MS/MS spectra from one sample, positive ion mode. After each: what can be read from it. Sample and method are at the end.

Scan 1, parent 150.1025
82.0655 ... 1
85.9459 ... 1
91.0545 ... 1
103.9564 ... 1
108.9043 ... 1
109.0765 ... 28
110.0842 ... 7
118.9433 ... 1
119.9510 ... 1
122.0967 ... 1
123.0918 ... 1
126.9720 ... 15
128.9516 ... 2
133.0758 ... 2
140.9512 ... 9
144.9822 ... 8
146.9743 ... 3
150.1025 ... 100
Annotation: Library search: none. No confident formula. By mass alone: 109.0765 C6H9N2+. RT = 711 s

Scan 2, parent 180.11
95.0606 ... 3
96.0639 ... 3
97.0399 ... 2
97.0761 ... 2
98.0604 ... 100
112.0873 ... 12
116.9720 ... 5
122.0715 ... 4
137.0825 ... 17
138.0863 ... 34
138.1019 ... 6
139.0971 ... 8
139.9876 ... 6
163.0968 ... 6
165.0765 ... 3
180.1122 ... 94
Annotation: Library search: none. No confident formula. By mass alone: 98.0604 C5H8NO+. RT = 707 s

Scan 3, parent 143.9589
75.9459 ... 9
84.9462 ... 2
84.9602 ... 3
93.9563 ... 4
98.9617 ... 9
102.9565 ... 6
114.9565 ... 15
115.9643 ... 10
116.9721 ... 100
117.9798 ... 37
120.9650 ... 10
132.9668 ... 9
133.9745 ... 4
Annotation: Likely inorganic or metal-containing ion. RT = 716 s

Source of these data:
Source: Homo sapiens
MS platform: Q Exactive
Material: feces
Method: Q Exactive
Dataset: AMG SeedGrant
Tags: fecal, American gut, uk gut
